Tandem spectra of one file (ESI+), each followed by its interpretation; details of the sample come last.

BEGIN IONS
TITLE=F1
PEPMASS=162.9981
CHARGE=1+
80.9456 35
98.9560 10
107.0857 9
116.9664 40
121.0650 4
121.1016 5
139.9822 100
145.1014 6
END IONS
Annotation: Reads as inorganic or metal-containing ion. It comes off at 440 s.

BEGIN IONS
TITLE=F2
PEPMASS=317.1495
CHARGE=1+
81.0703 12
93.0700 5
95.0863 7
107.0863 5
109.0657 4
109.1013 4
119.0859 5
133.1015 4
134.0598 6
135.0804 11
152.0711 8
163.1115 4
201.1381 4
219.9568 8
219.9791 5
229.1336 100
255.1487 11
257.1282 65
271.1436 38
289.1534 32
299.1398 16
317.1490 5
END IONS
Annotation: Ion C17H21N2O4+, likely [M+H]+ of C17H20N2O4; structure open. Likely class: Tetrapyrroles and derivatives. It comes off at 440 s.
Fragment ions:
- 317.1490 = C17H21N2O4+ precursor
- 299.1398 = C17H19N2O3+ loss of H2O
- 257.1282 = C15H17N2O2+ loss of C2H4O2
- 229.1336 = C14H17N2O+ loss of C3H4O3
- 163.1115 = C11H15O+
- 152.0711 = C8H10NO2+
- 135.0804 = C9H11O+
- 134.0598 = C8H8NO+
- 133.1015 = C10H13+
- 119.0859 = C9H11+
- 109.1013 = C8H13+
- 109.0657 = C7H9O+
- 107.0863 = C8H11+
- 95.0863 = C7H11+
- 93.0700 = C7H9+
- 81.0703 = C6H9+
Possible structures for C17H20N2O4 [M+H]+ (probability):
- CCC1=C(C)C(=O)NC1=Cc1[nH]c(C=O)c(CCC(=O)O)c1C (in silico), p=0.11
- CCC1=C(C)C(=Cc2[nH]c(C=O)c(CCC(=O)O)c2C)NC1=O (in silico), p=0.05
- other, p=0.84

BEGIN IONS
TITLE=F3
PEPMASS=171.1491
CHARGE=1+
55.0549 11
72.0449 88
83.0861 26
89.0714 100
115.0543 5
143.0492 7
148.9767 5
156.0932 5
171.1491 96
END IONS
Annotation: Ion C9H19N2O+, likely [M+H]+ of C9H18N2O; structure open. It comes off at 441 s.
Fragment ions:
- 171.1491 = C9H19N2O+ precursor
- 89.0714 = C3H9N2O+ loss of C6H10
- 83.0861 = C6H11+ loss of C3H8N2O
- 72.0449 = C3H6NO+ loss of C6H13N
- 55.0549 = C4H7+
Possible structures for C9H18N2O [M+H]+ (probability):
- 3-Cyclohexyl-1,1-dimethylurea, CN(C)C(=O)NC1CCCCC1, p=0.28
- other, p=0.72

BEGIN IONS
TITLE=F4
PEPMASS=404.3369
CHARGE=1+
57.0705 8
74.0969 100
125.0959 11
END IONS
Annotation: Ion formula probably C22H46NO5+. It comes off at 442 s.
Fragment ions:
- 125.0959 = C8H13O+
- 74.0969 = C4H12N+
- 57.0705 = C4H9+

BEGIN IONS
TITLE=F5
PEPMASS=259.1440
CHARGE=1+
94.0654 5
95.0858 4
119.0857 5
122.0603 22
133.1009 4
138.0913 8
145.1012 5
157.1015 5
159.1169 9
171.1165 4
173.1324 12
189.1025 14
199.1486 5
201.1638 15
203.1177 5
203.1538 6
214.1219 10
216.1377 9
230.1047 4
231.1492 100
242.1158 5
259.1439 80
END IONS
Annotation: Ion C15H19N2O2+, likely [M+H]+ of C15H18N2O2; structure open. It comes off at 444 s.
Fragment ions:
- 259.1439 = C15H19N2O2+ precursor
- 231.1492 = C14H19N2O+ loss of CO
- 203.1177 = C12H15N2O+ loss of C3H4O
- 189.1025 = C11H13N2O+ loss of C4H6O
- 173.1324 = C13H17+ loss of C2H2N2O2
- 171.1165 = C13H15+ loss of C2H4N2O2
- 159.1169 = C12H15+
- 157.1015 = C12H13+
- 145.1012 = C11H13+
- 138.0913 = C8H12NO+
- 133.1009 = C10H13+
- 122.0603 = C7H8NO+
- 119.0857 = C9H11+
- 95.0858 = C7H11+
- 94.0654 = C6H8N+

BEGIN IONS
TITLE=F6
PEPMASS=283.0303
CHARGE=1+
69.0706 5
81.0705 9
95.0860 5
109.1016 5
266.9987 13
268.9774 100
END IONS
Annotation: Fragments with one fitting formula: 81.0705 C6H9+. No confident formula. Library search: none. It comes off at 445 s.

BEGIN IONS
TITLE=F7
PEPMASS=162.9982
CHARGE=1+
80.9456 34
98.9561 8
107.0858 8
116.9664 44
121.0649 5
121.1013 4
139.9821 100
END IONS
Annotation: Reads as inorganic or metal-containing ion. It comes off at 446 s.

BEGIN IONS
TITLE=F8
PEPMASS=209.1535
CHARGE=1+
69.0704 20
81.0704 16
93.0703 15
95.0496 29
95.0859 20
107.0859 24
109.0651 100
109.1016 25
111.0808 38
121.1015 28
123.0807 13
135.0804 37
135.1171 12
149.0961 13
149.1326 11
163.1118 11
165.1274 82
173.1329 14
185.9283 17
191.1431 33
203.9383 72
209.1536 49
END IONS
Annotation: Ion C13H21O2+, likely [M+H]+ of C13H20O2; structure open. It comes off at 446 s.
Fragment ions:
- 209.1536 = C13H21O2+ precursor
- 191.1431 = C13H19O+ loss of H2O
- 173.1329 = C13H17+ loss of 2 H2O
- 165.1274 = C11H17O+ loss of C2H4O
- 163.1118 = C11H15O+ loss of C2H6O
- 149.1326 = C11H17+ loss of C2H4O2
- 149.0961 = C10H13O+ loss of C3H8O
- 135.1171 = C10H15+ loss of C3H6O2
- 135.0804 = C9H11O+ loss of C4H10O
- 123.0807 = C8H11O+ loss of C5H10O
- 121.1015 = C9H13+ loss of C4H8O2
- 111.0808 = C7H11O+ loss of C6H10O
- 109.1016 = C8H13+
- 109.0651 = C7H9O+
- 107.0859 = C8H11+
- 95.0859 = C7H11+
- 95.0496 = C6H7O+
- 93.0703 = C7H9+
- 81.0704 = C6H9+
- 69.0704 = C5H9+

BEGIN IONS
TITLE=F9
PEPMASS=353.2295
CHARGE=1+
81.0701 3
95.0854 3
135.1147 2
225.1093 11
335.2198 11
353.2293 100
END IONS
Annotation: Ion C18H34NaO5+, likely [M+Na]+ of C18H34O5; structure open. It comes off at 447 s.
Fragment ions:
- 353.2293 = C18H34NaO5+ precursor
- 335.2198 = C18H32NaO4+ loss of H2O
- 95.0854 = C7H11+
- 81.0701 = C6H9+

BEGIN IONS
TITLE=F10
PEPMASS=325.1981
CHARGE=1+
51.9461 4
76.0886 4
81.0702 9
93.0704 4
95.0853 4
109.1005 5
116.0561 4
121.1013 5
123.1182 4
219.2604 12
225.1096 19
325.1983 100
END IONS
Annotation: Ion formula probably C16H30NaO5+. This ion alone may not settle the call. It comes off at 451 s.
Fragment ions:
- 325.1983 = C16H30NaO5+ precursor
- 225.1096 = C10H18NaO4+
- 121.1013 = C9H13+
- 109.1005 = C8H13+
- 95.0853 = C7H11+
- 93.0704 = C7H9+
- 81.0702 = C6H9+

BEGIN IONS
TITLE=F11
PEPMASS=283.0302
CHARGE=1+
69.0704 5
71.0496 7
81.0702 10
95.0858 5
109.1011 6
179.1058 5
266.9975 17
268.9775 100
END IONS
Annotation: Reads as inorganic or metal-containing ion. This scan alone may not settle the call. It comes off at 451 s.

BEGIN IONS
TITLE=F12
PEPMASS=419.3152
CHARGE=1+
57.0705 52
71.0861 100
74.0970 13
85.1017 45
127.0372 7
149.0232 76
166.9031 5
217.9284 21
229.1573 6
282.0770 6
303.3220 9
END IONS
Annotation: Fragments with one fitting formula: 85.1017 C6H13+, 74.0970 C4H12N+, 71.0861 C5H11+, 57.0705 C4H9+. No confident formula. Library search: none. It comes off at 454 s.

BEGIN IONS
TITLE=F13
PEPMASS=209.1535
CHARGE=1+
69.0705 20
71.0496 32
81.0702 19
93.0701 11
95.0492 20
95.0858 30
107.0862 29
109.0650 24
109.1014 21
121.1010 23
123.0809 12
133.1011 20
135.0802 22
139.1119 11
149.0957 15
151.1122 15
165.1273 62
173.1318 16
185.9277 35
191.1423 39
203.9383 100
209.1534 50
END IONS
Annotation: Ion C13H21O2+, likely [M+H]+ of C13H20O2; structure open. This scan alone may not settle the call. It comes off at 454 s.
Fragment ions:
- 209.1534 = C13H21O2+ precursor
- 165.1273 = C11H17O+ loss of C2H4O
- 151.1122 = C10H15O+ loss of C3H6O
- 149.0957 = C10H13O+ loss of C3H8O
- 139.1119 = C9H15O+ loss of C4H6O
- 135.0802 = C9H11O+ loss of C4H10O
- 133.1011 = C10H13+ loss of C3H8O2
- 123.0809 = C8H11O+ loss of C5H10O
- 121.1010 = C9H13+ loss of C4H8O2
- 109.1014 = C8H13+
- 109.0650 = C7H9O+
- 107.0862 = C8H11+
- 95.0858 = C7H11+
- 95.0492 = C6H7O+
- 93.0701 = C7H9+
- 81.0702 = C6H9+
- 71.0496 = C4H7O+
- 69.0705 = C5H9+

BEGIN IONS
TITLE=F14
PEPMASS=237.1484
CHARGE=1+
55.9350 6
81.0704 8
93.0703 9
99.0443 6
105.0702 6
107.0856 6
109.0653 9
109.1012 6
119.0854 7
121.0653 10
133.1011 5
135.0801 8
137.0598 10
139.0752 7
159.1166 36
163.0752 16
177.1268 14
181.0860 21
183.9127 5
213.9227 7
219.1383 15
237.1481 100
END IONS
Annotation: Ion C14H21O3+, likely [M+H]+ of C14H20O3; structure open. It comes off at 456 s.
Fragment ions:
- 237.1481 = C14H21O3+ precursor
- 219.1383 = C14H19O2+ loss of H2O
- 181.0860 = C10H13O3+ loss of C4H8
- 163.0752 = C10H11O2+ loss of C4H10O
- 159.1166 = C12H15+ loss of C2H6O3
- 139.0752 = C8H11O2+ loss of C6H10O
- 137.0598 = C8H9O2+
- 135.0801 = C9H11O+
- 133.1011 = C10H13+
- 121.0653 = C8H9O+
- 119.0854 = C9H11+
- 109.1012 = C8H13+
- 109.0653 = C7H9O+
- 107.0856 = C8H11+
- 105.0702 = C8H9+
- 99.0443 = C5H7O2+
- 93.0703 = C7H9+
- 81.0704 = C6H9+

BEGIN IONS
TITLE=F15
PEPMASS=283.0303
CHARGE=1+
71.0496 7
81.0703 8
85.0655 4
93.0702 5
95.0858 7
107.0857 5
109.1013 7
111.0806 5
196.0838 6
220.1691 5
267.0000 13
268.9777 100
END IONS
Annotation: Reads as inorganic or metal-containing ion. This scan alone may not settle the call. It comes off at 457 s.

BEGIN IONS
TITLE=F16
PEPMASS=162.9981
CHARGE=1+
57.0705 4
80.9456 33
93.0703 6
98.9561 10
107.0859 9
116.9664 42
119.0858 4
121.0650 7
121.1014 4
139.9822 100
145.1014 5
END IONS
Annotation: Reads as inorganic or metal-containing ion. It comes off at 457 s.

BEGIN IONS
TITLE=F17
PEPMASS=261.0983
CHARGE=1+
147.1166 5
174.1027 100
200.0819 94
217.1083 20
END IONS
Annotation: Ion C12H13N4O3+, likely [M+H]+ of C12H12N4O3; structure open. It comes off at 459 s.
Fragment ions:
- 217.1083 = C11H13N4O+ loss of CO2
- 200.0819 = C11H10N3O+ loss of CH3NO2
- 174.1027 = C10H12N3+ loss of C2HNO3

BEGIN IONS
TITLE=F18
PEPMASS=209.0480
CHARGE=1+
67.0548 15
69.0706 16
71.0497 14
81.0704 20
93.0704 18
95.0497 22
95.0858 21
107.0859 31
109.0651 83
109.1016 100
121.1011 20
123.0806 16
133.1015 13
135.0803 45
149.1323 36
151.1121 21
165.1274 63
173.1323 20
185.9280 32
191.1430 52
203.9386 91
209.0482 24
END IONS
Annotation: Reads as inorganic or metal-containing ion. This scan alone may not settle the call. It comes off at 459 s.

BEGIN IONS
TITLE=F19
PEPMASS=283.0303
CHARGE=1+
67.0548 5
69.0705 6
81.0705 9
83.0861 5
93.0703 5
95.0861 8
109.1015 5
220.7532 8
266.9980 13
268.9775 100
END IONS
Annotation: Fragments with one fitting formula: 81.0705 C6H9+, 69.0705 C5H9+, 67.0548 C5H7+. No confident formula. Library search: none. It comes off at 462 s.

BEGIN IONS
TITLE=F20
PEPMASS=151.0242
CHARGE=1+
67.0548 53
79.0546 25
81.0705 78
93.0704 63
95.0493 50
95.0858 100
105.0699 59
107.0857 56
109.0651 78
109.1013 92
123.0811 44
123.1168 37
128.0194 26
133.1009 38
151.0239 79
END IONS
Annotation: No confident formula. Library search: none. It comes off at 463 s.

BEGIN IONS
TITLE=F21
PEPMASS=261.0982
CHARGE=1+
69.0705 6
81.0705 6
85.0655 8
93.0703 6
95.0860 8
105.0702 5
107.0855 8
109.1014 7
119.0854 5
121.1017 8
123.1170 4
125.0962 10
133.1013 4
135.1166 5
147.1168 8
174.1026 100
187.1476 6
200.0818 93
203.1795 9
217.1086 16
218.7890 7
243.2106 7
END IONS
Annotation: Ion C12H13N4O3+, likely [M+H]+ of C12H12N4O3; structure open. It comes off at 464 s.
Fragment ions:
- 217.1086 = C11H13N4O+ loss of CO2
- 200.0818 = C11H10N3O+ loss of CH3NO2
- 174.1026 = C10H12N3+ loss of C2HNO3
- 133.1013 = C10H13+
- 121.1017 = C9H13+
- 119.0854 = C9H11+
- 107.0855 = C8H11+
- 105.0702 = C8H9+
- 93.0703 = C7H9+
- 85.0655 = C5H9O+
- 81.0705 = C6H9+
- 69.0705 = C5H9+

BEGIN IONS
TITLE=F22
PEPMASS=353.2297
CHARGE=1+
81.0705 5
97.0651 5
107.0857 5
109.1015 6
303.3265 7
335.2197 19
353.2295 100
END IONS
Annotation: Neutral losses: H2O to 335.2197. Fragments with one fitting formula: 109.1015 C8H13+, 107.0857 C8H11+, 97.0651 C6H9O+, 81.0705 C6H9+. No confident formula. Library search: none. It comes off at 464 s.

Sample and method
Source: Fischerella muscicola PCC 7414
Instrument: Q Exactive HF
Setting: shaking flask culture
Material: culture supernatant
Extract: solid phase extraction
Study: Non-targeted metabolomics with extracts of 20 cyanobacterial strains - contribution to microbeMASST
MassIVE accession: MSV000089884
